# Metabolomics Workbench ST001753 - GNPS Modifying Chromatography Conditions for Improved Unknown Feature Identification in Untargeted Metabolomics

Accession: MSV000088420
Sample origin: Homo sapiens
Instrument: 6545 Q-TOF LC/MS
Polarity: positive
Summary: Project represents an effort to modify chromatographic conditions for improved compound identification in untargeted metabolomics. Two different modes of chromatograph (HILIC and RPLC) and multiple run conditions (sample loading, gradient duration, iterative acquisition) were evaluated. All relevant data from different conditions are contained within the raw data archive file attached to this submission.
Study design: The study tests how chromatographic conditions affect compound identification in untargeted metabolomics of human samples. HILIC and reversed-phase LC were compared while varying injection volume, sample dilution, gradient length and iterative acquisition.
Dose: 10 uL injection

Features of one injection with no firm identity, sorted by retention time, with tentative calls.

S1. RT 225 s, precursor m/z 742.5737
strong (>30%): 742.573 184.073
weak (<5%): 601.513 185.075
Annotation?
C42H81NO7P+; most likely C42H80NO7P as [M+H]+. No structure assigned. Class: Glycerophospholipids.
Fragment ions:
- 742.573 C42H81NO7P+ (precursor)
- 184.073 C5H15NO4P+

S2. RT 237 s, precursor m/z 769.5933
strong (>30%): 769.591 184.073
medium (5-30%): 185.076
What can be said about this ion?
Probably PC O-36:4, C44H82NO7P, as [M+H]+. The selected precursor is its M+1 isotope peak.

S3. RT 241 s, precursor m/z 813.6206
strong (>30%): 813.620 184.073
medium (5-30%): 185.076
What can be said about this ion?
[M+H]+ of PC 38:3, C46H86NO8P. The selected precursor is its M+1 isotope peak.

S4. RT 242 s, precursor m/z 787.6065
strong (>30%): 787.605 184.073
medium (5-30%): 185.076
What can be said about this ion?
Ion formula C44H85NO8P+; adduct and structure open. Class: Glycerophospholipids. The selected precursor is its M+1 isotope peak.

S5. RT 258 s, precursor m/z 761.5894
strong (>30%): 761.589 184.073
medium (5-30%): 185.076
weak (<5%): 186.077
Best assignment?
Tentatively the lipid PC 34:1 (C42H82NO8P, [M+H]+). The selected precursor is its M+1 isotope peak.

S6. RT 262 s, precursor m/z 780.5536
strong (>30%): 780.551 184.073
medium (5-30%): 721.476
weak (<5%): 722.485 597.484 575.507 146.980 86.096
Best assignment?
Best ion formula, uncertain: C42H80NNaO8P+. Class: Glycerophospholipids.
Fragment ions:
- 780.551 C42H80NNaO8P+ (precursor)
- 721.476 C39H71NaO8P+ loss of C3H9N
- 86.096 C5H12N+

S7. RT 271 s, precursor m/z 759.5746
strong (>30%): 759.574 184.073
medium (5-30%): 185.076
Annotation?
Probably PC 34:2, C42H80NO8P, as [M+H]+. The selected precursor is its M+1 isotope peak.

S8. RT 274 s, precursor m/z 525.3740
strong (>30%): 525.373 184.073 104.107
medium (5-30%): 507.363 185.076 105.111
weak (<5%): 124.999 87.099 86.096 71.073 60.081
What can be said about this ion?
Ion formula C26H55NO7P+; adduct and structure open. Class: Glycerophospholipids. The selected precursor is its M+1 isotope peak.

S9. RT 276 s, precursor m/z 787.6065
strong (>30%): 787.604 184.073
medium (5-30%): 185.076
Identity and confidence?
Best ion formula, uncertain: C44H85NO8P+. The selected precursor is its M+1 isotope peak.

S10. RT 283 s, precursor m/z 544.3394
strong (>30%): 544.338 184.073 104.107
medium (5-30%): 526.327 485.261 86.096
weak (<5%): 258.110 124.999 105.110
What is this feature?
Tentatively the lipid LPC 20:4 (C28H50NO7P, [M+H]+).
Fragment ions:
- 544.338 C28H51NO7P+ (precursor)
- 526.327 C28H49NO6P+ loss of H2O
- 184.073 C5H15NO4P+
- 104.107 C5H14NO+
- 86.096 C5H12N+

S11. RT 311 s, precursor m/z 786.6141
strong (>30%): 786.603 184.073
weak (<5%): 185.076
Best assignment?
Tentatively the lipid SM 38:4;O3 (C43H81N2O7P, [M+NH4]+). A better scan would help confirm this.

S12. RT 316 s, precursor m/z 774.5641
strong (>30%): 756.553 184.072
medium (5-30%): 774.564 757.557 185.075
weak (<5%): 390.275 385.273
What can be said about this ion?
C42H81NO9P+; most likely C42H80NO9P as [M+H]+. No structure assigned. Class: Glycerophospholipids.
Fragment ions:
- 774.564 C42H81NO9P+ (precursor)
- 756.553 C42H79NO8P+ loss of H2O
- 184.072 C5H15NO4P+

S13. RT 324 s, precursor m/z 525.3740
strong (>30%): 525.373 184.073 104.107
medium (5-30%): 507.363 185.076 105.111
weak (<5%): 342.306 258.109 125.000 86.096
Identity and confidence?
Ion formula C26H55NO7P+; adduct and structure open. Class: Glycerophospholipids. The selected precursor is its M+1 isotope peak.

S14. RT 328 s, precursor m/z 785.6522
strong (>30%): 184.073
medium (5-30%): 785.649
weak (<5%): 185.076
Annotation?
Probably SM 40:2;O2, C45H89N2O6P, as [M+H]+.
Fragment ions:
- 785.649 C45H90N2O6P+ (precursor)
- 184.073 C5H15NO4P+

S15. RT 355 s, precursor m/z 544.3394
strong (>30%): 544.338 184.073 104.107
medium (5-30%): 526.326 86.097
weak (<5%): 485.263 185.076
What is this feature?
Tentatively the lipid LPC 20:4 (C28H50NO7P, [M+H]+).
Fragment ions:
- 544.338 C28H51NO7P+ (precursor)
- 526.326 C28H49NO6P+ loss of H2O
- 485.263 C25H42O7P+ loss of C3H9N
- 184.073 C5H15NO4P+
- 104.107 C5H14NO+
- 86.097 C5H12N+
